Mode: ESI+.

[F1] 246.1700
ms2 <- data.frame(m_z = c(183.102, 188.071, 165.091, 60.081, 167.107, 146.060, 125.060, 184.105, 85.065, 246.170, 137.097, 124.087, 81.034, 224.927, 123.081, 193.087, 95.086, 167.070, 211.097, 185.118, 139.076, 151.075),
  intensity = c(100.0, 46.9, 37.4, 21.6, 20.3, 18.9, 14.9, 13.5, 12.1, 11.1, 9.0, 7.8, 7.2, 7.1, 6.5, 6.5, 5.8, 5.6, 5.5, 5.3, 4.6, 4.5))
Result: The ion is C12H24NO4+. Likely class: Carboxylic acids and derivatives. A better scan would help confirm this. Observed at 98 s.
Peaks: 246.170 precursor; 185.118 C10H17O3+ (loss of C2H7NO); 183.102 C10H15O3+ (loss of C2H9NO); 167.107 C10H15O2+ (loss of C2H9NO2); 165.091 C10H13O2+ (loss of C2H11NO2); 151.075 C9H11O2+ (loss of C3H13NO2); 137.097 C9H13O+; 125.060 C7H9O2+; 123.081 C8H11O+; 95.086 C7H11+; 85.065 C5H9O+; 81.034 C5H5O+; 60.081 C3H10N+

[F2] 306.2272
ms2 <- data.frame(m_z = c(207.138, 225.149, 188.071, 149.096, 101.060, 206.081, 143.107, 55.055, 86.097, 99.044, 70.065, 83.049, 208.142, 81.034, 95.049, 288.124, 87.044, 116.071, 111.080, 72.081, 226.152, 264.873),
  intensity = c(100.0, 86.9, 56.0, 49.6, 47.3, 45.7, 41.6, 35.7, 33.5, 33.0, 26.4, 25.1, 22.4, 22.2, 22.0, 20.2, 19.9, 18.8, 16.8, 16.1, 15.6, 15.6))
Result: Tentative composition C15H32NO5+. A better scan would help confirm this. Observed at 98 s.
Peaks: 225.149 C13H21O3+ (loss of C2H11NO2); 207.138 C13H19O2+ (loss of C2H13NO3); 149.096 C10H13O+; 143.107 C8H15O2+; 111.080 C7H11O+; 101.060 C5H9O2+; 99.044 C5H7O2+; 95.049 C6H7O+; 87.044 C4H7O2+; 83.049 C5H7O+; 81.034 C5H5O+; 55.055 C4H7+

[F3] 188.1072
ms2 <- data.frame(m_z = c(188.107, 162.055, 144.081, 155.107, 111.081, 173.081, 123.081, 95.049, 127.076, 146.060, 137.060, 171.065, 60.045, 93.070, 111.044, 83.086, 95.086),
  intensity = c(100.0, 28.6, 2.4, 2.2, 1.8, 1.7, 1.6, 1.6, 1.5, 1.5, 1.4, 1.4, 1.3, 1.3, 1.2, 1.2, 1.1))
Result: Tentative composition C12H14NO+. The call may need more than this one scan. Observed at 100 s.

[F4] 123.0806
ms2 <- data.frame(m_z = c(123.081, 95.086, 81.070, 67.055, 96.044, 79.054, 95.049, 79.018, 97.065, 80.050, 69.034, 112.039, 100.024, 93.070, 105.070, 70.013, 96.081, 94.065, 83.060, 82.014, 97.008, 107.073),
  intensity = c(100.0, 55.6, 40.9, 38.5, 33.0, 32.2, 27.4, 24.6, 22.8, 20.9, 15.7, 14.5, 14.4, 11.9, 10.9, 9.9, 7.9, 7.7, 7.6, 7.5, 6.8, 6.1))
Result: C8H11O+; most likely C8H10O as [M+H]+. No structure assigned. Observed at 101 s.
Peaks: 123.081 precursor; 105.070 C8H9+ (loss of H2O); 97.065 C6H9O+ (loss of C2H2); 95.086 C7H11+ (loss of CO); 95.049 C6H7O+ (loss of C2H4); 93.070 C7H9+ (loss of CH2O); 81.070 C6H9+ (loss of C2H2O); 79.054 C6H7+ (loss of C2H4O); 79.018 C5H3O+ (loss of C3H8); 69.034 C4H5O+ (loss of C4H6); 67.055 C5H7+ (loss of C3H4O)

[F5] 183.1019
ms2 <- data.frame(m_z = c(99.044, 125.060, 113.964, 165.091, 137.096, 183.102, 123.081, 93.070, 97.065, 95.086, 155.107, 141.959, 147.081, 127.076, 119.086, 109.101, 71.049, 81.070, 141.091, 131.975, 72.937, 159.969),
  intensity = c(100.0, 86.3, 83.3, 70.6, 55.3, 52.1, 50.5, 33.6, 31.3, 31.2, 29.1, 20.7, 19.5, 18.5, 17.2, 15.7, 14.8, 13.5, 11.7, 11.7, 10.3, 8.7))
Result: C10H15O3+; most likely C10H14O3 as [M+H]+. No structure assigned. Observed at 102 s.
Peaks: 183.102 precursor; 165.091 C10H13O2+ (loss of H2O); 155.107 C9H15O2+ (loss of CO); 147.081 C10H11O+ (loss of 2 H2O); 141.091 C8H13O2+ (loss of C2H2O); 137.096 C9H13O+ (loss of CH2O2); 127.076 C7H11O2+ (loss of C3H4O); 125.060 C7H9O2+ (loss of C3H6O); 123.081 C8H11O+ (loss of C2H4O2); 119.086 C9H11+ (loss of CH2O2 + H2O); 109.101 C8H13+ (loss of C2H2O3); 99.044 C5H7O2+ (loss of C5H8O); 97.065 C6H9O+ (loss of C4H6O2); 95.086 C7H11+ (loss of C3H4O3); 93.070 C7H9+ (loss of C3H6O3); 81.070 C6H9+; 71.049 C4H7O+

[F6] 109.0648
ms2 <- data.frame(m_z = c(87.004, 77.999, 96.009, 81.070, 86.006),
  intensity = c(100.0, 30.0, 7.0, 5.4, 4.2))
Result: Tentative composition C7H9O+. Possibly formed in the source. Some main peaks are unassigned, so the spectrum may be mixed. Observed at 102 s.

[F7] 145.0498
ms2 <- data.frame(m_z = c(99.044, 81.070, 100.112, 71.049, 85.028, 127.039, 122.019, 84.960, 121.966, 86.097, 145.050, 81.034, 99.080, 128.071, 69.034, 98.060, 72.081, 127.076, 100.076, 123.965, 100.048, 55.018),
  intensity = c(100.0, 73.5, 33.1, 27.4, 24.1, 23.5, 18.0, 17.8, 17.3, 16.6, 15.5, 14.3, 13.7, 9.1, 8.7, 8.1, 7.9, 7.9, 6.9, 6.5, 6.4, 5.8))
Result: Precursor loses H2O to 127.039, CH2O2 to 99.044, C2H4O2 to 85.028, C2H2O3 to 71.049. By mass alone: 127.039 C6H7O3+, 99.044 C5H7O2+, 85.028 C4H5O2+, 81.034 C5H5O+, 71.049 C4H7O+, 69.034 C4H5O+, 55.018 C3H3O+. No confident formula. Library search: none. Observed at 103 s.

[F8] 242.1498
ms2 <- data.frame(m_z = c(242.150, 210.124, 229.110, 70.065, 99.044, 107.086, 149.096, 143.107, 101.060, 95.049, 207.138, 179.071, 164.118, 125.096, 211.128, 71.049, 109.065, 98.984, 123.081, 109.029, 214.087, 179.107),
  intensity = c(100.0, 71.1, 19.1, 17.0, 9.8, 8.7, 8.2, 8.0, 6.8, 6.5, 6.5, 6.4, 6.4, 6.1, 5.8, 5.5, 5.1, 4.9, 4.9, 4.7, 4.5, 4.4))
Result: Precursor loses CH4O to 210.124. By mass alone: 164.118 C9H14N3+, 149.096 C10H13O+, 143.107 C8H15O2+, 125.096 C8H13O+, 123.081 C8H11O+, 109.065 C7H9O+, 109.029 C6H5O2+, 107.086 C8H11+, 101.060 C5H9O2+, 99.044 C5H7O2+, 95.049 C6H7O+, 71.049 C4H7O+, 70.065 C4H8N+. Ranked ion formulas (unconfirmed): C11H20N3O3+ (score 0.31, explains 73%). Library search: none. Observed at 104 s.

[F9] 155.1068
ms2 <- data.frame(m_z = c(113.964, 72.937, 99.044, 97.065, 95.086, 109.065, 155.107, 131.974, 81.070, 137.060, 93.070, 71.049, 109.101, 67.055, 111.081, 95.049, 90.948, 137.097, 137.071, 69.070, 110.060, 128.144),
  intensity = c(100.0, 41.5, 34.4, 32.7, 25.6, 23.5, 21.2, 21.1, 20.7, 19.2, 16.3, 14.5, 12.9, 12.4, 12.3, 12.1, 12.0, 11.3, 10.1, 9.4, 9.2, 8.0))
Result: The ion is C9H15O2+. Possibly formed in the source. Observed at 104 s.
Peaks: 155.107 precursor; 137.097 C9H13O+ (loss of H2O); 111.081 C7H11O+ (loss of C2H4O); 109.101 C8H13+ (loss of CH2O2); 109.065 C7H9O+ (loss of C2H6O); 99.044 C5H7O2+ (loss of C4H8); 97.065 C6H9O+ (loss of C3H6O); 95.086 C7H11+ (loss of C2H4O2); 95.049 C6H7O+ (loss of C3H8O); 93.070 C7H9+ (loss of C2H6O2); 81.070 C6H9+ (loss of C3H6O2); 71.049 C4H7O+ (loss of C5H8O); 69.070 C5H9+ (loss of C4H6O2); 67.055 C5H7+ (loss of C4H8O2)

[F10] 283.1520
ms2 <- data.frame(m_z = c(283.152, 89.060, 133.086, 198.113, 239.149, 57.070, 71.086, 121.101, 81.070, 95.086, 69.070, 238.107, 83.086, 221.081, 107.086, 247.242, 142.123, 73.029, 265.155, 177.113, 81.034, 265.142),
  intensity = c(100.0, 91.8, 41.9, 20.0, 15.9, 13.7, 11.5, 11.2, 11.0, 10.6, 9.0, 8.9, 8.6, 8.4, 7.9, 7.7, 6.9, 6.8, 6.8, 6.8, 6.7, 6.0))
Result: By mass alone: 142.123 C8H16NO+, 133.086 C6H13O3+, 121.101 C9H13+, 107.086 C8H11+, 95.086 C7H11+, 89.060 C4H9O2+, 83.086 C6H11+, 81.070 C6H9+, 81.034 C5H5O+, 73.029 C3H5O2+, 71.086 C5H11+, 69.070 C5H9+, 57.070 C4H9+. No confident formula. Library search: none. Observed at 105 s.

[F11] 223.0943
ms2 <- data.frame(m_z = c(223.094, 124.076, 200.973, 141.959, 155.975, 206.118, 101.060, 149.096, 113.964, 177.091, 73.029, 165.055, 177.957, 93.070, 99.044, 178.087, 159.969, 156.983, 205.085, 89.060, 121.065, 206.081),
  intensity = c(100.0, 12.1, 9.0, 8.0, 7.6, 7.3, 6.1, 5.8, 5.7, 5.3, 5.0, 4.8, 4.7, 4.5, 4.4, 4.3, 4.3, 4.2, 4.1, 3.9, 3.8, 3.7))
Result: Precursor loses H2O to 205.085. By mass alone: 101.060 C5H9O2+, 99.044 C5H7O2+, 93.070 C7H9+, 89.060 C4H9O2+, 73.029 C3H5O2+. No confident formula. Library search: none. Observed at 106 s.

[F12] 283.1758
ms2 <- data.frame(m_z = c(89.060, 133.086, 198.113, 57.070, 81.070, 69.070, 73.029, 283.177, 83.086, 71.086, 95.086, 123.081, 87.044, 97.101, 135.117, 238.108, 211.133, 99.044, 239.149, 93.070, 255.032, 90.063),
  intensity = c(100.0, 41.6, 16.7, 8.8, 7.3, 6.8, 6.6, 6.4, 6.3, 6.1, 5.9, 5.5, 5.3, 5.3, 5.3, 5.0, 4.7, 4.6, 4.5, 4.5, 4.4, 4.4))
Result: Tentatively Hexaethylene glycol, OCCOCCOCCOCCOCCOCCO (C12H26O7, [M+H]+). Observed at 106 s.
Possible structures for C12H26O7 [M+H]+ (probability): Hexaethylene glycol, OCCOCCOCCOCCOCCOCCO: 0.58; something else: 0.42
Peaks: 283.177 precursor; 239.149 C10H23O6+ (loss of C2H4O); 211.133 C12H19O3+ (loss of H8O4); 135.117 C10H15+; 133.086 C6H13O3+; 123.081 C8H11O+; 99.044 C5H7O2+; 97.101 C7H13+; 95.086 C7H11+; 93.070 C7H9+; 89.060 C4H9O2+; 87.044 C4H7O2+; 83.086 C6H11+; 81.070 C6H9+; 73.029 C3H5O2+; 71.086 C5H11+; 69.070 C5H9+; 57.070 C4H9+

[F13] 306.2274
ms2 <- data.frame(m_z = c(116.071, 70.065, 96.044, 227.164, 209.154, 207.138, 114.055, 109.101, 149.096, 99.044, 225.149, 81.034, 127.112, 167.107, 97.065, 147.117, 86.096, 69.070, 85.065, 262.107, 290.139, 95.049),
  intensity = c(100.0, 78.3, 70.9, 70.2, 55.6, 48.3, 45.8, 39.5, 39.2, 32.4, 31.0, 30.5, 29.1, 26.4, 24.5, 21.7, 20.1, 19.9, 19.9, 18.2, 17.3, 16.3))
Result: The ion is C15H32NO5+. A better scan would help confirm this. Observed at 110 s.
Peaks: 227.164 C13H23O3+ (loss of C2H9NO2); 225.149 C13H21O3+ (loss of C2H11NO2); 209.154 C13H21O2+ (loss of C2H11NO3); 207.138 C13H19O2+ (loss of C2H13NO3); 167.107 C10H15O2+; 149.096 C10H13O+; 147.117 C11H15+; 127.112 C8H15O+; 109.101 C8H13+; 99.044 C5H7O2+; 97.065 C6H9O+; 95.049 C6H7O+; 85.065 C5H9O+; 81.034 C5H5O+; 69.070 C5H9+

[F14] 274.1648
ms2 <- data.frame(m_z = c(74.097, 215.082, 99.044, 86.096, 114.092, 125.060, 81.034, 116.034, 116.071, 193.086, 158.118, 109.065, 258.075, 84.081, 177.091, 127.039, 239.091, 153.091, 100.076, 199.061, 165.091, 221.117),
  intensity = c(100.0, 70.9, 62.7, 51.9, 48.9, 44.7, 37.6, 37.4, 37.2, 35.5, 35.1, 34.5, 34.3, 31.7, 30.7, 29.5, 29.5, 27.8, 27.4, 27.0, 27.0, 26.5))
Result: Tentative composition C13H24NO5+. Observed at 113 s.
Peaks: 221.117 C13H17O3+ (loss of 2 H2O + NH3); 193.086 C11H13O3+ (loss of C2H11NO2); 177.091 C11H13O2+ (loss of C2H11NO3); 165.091 C10H13O2+; 158.118 C8H16NO2+; 153.091 C9H13O2+; 127.039 C6H7O3+; 125.060 C7H9O2+; 116.071 C5H10NO2+; 116.034 C4H6NO3+; 114.092 C6H12NO+; 109.065 C7H9O+; 100.076 C5H10NO+; 99.044 C5H7O2+; 86.096 C5H12N+; 84.081 C5H10N+; 81.034 C5H5O+; 74.097 C4H12N+

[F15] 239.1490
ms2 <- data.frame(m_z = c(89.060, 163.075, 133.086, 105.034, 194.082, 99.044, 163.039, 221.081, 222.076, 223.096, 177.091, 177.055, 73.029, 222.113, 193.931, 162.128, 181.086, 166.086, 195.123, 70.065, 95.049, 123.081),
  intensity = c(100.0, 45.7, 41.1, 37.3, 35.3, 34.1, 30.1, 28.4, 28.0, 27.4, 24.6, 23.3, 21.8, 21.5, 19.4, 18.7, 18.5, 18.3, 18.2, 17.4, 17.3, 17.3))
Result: By mass alone: 133.086 C6H13O3+, 89.060 C4H9O2+, 70.065 C4H8N+. No confident formula. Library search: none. Observed at 115 s.

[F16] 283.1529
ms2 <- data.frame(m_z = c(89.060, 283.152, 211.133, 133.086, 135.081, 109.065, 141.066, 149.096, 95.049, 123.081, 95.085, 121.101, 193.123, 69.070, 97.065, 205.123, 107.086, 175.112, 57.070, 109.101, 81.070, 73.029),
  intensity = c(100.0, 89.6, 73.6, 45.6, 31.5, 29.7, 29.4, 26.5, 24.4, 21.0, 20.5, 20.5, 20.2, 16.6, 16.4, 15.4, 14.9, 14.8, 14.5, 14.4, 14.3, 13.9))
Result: Precursor loses C6H10O5 to 121.101. By mass alone: 149.096 C10H13O+, 135.081 C9H11O+, 133.086 C6H13O3+, 123.081 C8H11O+, 121.101 C9H13+, 109.101 C8H13+, 109.065 C7H9O+, 107.086 C8H11+, 97.065 C6H9O+, 95.085 C7H11+, 95.049 C6H7O+, 89.060 C4H9O2+, 81.070 C6H9+, 73.029 C3H5O2+, 69.070 C5H9+, 57.070 C4H9+. No confident formula. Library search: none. Observed at 118 s.

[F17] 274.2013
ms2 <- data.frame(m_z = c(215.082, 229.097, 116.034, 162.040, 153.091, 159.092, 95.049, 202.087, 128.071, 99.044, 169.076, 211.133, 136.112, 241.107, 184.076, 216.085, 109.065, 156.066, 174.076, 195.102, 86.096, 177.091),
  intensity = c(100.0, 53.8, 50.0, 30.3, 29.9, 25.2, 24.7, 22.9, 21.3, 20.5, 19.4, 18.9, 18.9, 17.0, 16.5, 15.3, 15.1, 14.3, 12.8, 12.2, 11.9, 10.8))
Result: Tentative composition C14H28NO4+. A better scan would help confirm this. Some main peaks are unassigned, so the spectrum may be mixed. Observed at 124 s.

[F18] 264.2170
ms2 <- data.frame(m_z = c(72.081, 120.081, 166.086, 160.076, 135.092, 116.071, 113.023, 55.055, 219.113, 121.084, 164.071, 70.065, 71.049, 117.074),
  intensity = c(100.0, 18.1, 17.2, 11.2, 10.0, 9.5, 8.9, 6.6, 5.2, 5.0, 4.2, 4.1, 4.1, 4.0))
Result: Tentative composition C13H30NO4+. Observed at 125 s.
Peaks: 120.081 C8H10N+; 116.071 C5H10NO2+; 72.081 C4H10N+; 71.049 C4H7O+; 70.065 C4H8N+; 55.055 C4H7+

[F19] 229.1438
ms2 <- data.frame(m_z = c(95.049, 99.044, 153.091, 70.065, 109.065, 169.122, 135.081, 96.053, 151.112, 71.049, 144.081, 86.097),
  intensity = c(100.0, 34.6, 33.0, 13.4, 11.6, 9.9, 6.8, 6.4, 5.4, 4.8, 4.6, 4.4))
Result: By mass alone: 169.122 C10H17O2+, 151.112 C10H15O+, 109.065 C7H9O+, 99.044 C5H7O2+, 95.049 C6H7O+, 70.065 C4H8N+. No confident formula. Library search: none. Observed at 125 s.

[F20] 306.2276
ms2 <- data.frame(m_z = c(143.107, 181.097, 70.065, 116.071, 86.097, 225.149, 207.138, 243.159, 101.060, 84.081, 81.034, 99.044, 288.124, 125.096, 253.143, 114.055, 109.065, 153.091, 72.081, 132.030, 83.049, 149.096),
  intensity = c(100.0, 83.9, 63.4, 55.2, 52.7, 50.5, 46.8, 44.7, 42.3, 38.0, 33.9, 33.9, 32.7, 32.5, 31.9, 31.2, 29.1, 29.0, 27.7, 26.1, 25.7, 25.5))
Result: Tentative composition C15H32NO5+. Observed at 126 s.
Peaks: 243.159 C13H23O4+ (loss of C2H9NO); 225.149 C13H21O3+ (loss of C2H11NO2); 207.138 C13H19O2+ (loss of C2H13NO3); 153.091 C9H13O2+; 149.096 C10H13O+; 143.107 C8H15O2+; 132.030 C4H6NO4+; 125.096 C8H13O+; 116.071 C5H10NO2+; 114.055 C5H8NO2+; 109.065 C7H9O+; 101.060 C5H9O2+; 99.044 C5H7O2+; 86.097 C5H12N+; 84.081 C5H10N+; 83.049 C5H7O+; 81.034 C5H5O+; 72.081 C4H10N+; 70.065 C4H8N+

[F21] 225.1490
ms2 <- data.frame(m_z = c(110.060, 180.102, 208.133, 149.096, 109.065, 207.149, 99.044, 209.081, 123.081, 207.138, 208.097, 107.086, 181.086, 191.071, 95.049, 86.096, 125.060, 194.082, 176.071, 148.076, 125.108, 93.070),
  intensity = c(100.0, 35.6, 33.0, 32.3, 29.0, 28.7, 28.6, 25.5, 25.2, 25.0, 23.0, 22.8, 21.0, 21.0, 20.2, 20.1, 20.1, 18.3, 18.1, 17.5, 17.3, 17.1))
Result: Precursor loses H2O to 207.138. By mass alone: 149.096 C10H13O+, 125.060 C7H9O2+, 123.081 C8H11O+, 109.065 C7H9O+, 107.086 C8H11+, 99.044 C5H7O2+, 95.049 C6H7O+, 93.070 C7H9+, 86.096 C5H12N+. No confident formula. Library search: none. Observed at 127 s.

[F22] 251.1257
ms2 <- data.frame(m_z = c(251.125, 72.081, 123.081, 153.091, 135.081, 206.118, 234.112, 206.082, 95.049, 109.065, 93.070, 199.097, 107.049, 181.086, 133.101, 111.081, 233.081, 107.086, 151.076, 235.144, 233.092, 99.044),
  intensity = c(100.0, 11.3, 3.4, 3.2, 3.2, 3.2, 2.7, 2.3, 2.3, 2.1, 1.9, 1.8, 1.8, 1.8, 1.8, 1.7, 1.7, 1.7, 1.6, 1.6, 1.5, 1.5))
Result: C12H20NaO4+; most likely C12H20O4 as [M+Na]+. No structure assigned. This ion alone may not settle the call. Observed at 138 s.
Peaks: 251.125 precursor; 199.097 C10H15O4+ (loss of C2H5Na); 181.086 C10H13O3+ (loss of C2H7NaO); 153.091 C9H13O2+ (loss of C3H7NaO2); 151.076 C9H11O2+; 135.081 C9H11O+; 133.101 C10H13+; 123.081 C8H11O+; 111.081 C7H11O+; 109.065 C7H9O+; 107.086 C8H11+; 107.049 C7H7O+; 99.044 C5H7O2+; 95.049 C6H7O+; 93.070 C7H9+

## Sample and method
Sample origin: Homo sapiens
MS platform: Q Exactive
Study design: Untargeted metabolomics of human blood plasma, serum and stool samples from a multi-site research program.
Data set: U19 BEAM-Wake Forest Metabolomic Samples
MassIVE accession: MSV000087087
